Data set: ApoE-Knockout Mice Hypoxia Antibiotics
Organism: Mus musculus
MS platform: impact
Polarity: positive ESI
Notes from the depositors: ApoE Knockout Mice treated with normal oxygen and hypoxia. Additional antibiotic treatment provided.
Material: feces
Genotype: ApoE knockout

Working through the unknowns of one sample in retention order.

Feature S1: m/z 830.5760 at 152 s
mz[426.3219]=12.3[C24H44NO5+] mz[423.2956]=11.9 mz[422.2897]=24.5[C24H40NO5+] mz[408.2829]=29.9 mz[407.2781]=100.0[C24H39O5+] mz[405.2637]=40.1[C24H37O5+] mz[391.2829]=43.1[C24H39O4+] mz[390.2701]=18.2 mz[389.2686]=86.3[C24H37O4+] mz[388.2564]=11.5 mz[387.2512]=52.1[C24H35O4+] mz[373.2731]=77.3[C24H37O3+] mz[372.2611]=19.4 mz[371.2570]=86.3[C24H35O3+] mz[369.2417]=55.2[C24H33O3+] mz[355.2630]=91.8[C24H35O2+] mz[354.2496]=14.9 mz[353.2473]=58.7[C24H33O2+] mz[351.2303]=13.7[C24H31O2+] mz[337.2521]=13.0[C24H33O+] mz[335.2378]=13.5[C24H31O+] mz[243.1383]=10.3[C16H19O2+]
Annotation: Ion formula probably C48H80NO10+. This ion alone may not settle the call.

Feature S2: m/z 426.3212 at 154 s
mz[373.2702]=21.2 mz[372.2629]=17.8 mz[371.2561]=52.5 mz[356.2628]=27.1 mz[355.2622]=100.0[C24H35O2+ loss of H9NO3] mz[354.2491]=15.6 mz[353.2462]=56.2 mz[338.2596]=14.8 mz[337.2509]=38.8[C24H33O+ loss of H11NO4] mz[245.1525]=31.5 mz[229.1597]=15.0[C16H21O+] mz[199.1479]=17.6[C15H19+] mz[197.1336]=30.5[C15H17+] mz[177.1258]=17.8 mz[175.1110]=18.4[C12H15O+] mz[161.1306]=30.1 mz[159.1174]=38.6[C12H15+] mz[147.1159]=17.2[C11H15+] mz[135.1163]=19.2[C10H15+] mz[133.1018]=25.5[C10H13+] mz[121.0997]=16.9 mz[119.0852]=20.3[C9H11+]
Annotation: Ion C24H44NO5+, likely [M+NH4]+ of C24H40O5; structure open. Likely class: Steroids and steroid derivatives.
Chance of each structure for C24H40O5 [M+NH4]+: Muricholic acid, CC(CCC(=O)O)C1CCC2C3C(O)C(O)C4CC(O)CCC4(C)C3CCC12C 13%; CC(CCC(=O)O)C1CC(O)C2C3CCC4CC(O)CCC4(C)C3C(O)CC12C 6%; avicholic acid, CC(CCC(=O)O)C1C(O)CC2C3C(O)CC4CC(O)CCC4(C)C3CCC21C 5%; 1beta,3alpha,7alpha-Trihydroxy-5beta-cholan-24-oic Acid, CC(CCC(=O)O)C1CCC2C3C(O)CC4CC(O)CC(O)C4(C)C3CCC12C 5%; 1,3,12-Trihydroxycholan-24-oic acid, CC(CCC(=O)O)C1CCC2C3CCC4CC(O)CC(O)C4(C)C3CC(O)C12C 4%; not listed 67%

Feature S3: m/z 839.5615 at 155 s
mz[655.2813]=15.0 mz[447.2697]=10.3 mz[432.2757]=17.8 mz[431.2748]=51.0 mz[430.2632]=44.0 mz[429.2591]=100.0 mz[413.3001]=7.8[C25H42NaO3+] mz[407.2766]=8.1 mz[389.2746]=9.6 mz[373.2757]=13.5[C24H37O3+] mz[359.2552]=6.4[C21H36NaO3+] mz[355.2595]=15.8[C22H36NaO2+] mz[353.2490]=7.1[C24H33O2+] mz[351.2209]=6.3 mz[337.2427]=6.5 mz[337.2034]=6.7[C19H29O5+] mz[315.1974]=9.7[C20H27O3+] mz[303.1663]=7.6 mz[299.2043]=6.3 mz[291.1671]=7.2 mz[289.1324]=8.3 mz[166.0897]=9.5
Annotation: Ion formula probably C48H80NaO10+.

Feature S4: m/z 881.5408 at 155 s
mz[473.3225]=9.6 mz[455.3137]=10.6 mz[415.3205]=10.2 mz[408.2799]=24.4 mz[407.2770]=54.7 mz[391.2802]=16.9[C22H40NaO4+] mz[390.2720]=37.5 mz[389.2686]=74.0 mz[374.2794]=14.3 mz[373.2737]=72.3 mz[372.2637]=28.0 mz[371.2599]=100.0[C24H35O3+] mz[357.2783]=11.4 mz[356.2672]=17.3 mz[355.2621]=63.0 mz[354.2537]=35.3 mz[353.2460]=78.7 mz[343.2651]=11.9[C23H35O2+] mz[337.2485]=16.3[C22H34NaO+] mz[335.2359]=16.3 mz[159.1182]=14.3[C12H15+] mz[147.1169]=9.3[C11H15+]
Annotation: Ion formula probably C49H78NaO12+. This ion alone may not settle the call.

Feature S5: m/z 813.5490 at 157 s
mz[407.2772]=2.9 mz[390.2715]=3.1 mz[389.2674]=13.6[C24H37O4+] mz[374.2763]=12.0 mz[373.2738]=100.0[C24H37O3+] mz[372.2611]=4.5 mz[371.2581]=20.7[C24H35O3+] mz[356.2662]=6.2 mz[355.2630]=40.5[C24H35O2+] mz[354.2513]=6.6 mz[353.2477]=28.0[C24H33O2+] mz[343.2634]=5.8[C23H35O2+] mz[337.2504]=3.5 mz[336.2390]=2.6 mz[335.2370]=10.5[C24H31O+] mz[325.2528]=2.6 mz[261.1851]=2.2 mz[247.1697]=3.8 mz[229.1582]=2.1 mz[195.1384]=2.2 mz[159.1172]=2.3 mz[147.1166]=1.9
Annotation: Ion formula probably C48H77O10+. A better scan would help confirm this.
Chance of each structure for C24H38O5 [2M+H]+: CC(CCC(=O)O)C1CCC2C3C(O)C(=O)C4CC(O)CCC4(C)C3CCC12C 11%; not listed 89%

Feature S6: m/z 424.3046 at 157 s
mz[374.2766]=11.7 mz[373.2733]=56.0 mz[356.2662]=20.9 mz[355.2628]=100.0 mz[353.2479]=11.7[C24H33O2+ loss of H9NO3] mz[337.2521]=12.4 mz[335.2351]=10.5[C24H31O+ loss of H11NO4] mz[261.1840]=15.5[C17H25O2+] mz[247.1708]=28.8[C16H23O2+] mz[245.1524]=10.4 mz[231.1744]=14.5[C16H23O+] mz[213.1647]=20.1[C16H21+] mz[211.1482]=13.3[C16H19+] mz[207.1380]=14.8[C13H19O2+] mz[199.1487]=11.5[C15H19+] mz[185.1325]=10.4[C14H17+] mz[161.1338]=22.2[C12H17+] mz[159.1170]=19.7[C12H15+] mz[147.1170]=23.0[C11H15+] mz[145.1018]=15.6[C11H13+] mz[133.1010]=10.9[C10H13+] mz[119.0856]=12.5[C9H11+]
Annotation: Ion formula probably C24H42NO5+.

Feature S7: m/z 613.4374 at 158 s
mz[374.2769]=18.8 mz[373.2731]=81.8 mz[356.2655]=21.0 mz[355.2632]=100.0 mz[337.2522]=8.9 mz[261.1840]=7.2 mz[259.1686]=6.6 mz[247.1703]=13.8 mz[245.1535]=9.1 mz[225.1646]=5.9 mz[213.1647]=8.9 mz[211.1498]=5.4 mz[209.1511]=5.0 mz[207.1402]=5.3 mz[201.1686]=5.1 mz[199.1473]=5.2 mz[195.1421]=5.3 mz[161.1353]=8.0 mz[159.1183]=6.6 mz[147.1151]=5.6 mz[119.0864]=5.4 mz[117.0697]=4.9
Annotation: Low-mass fragments fit 159.1183 C12H15+, 119.0864 C9H11+.

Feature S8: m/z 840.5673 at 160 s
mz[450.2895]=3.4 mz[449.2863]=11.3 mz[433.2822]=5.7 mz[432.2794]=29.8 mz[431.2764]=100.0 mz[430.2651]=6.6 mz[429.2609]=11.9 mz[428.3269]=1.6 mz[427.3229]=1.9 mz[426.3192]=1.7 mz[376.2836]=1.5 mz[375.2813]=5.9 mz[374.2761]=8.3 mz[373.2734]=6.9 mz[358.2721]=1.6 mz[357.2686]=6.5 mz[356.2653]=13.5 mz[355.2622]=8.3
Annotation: Ion formula C48H80NaO10+; adduct and structure open. The selected precursor is its M+1 isotope peak.
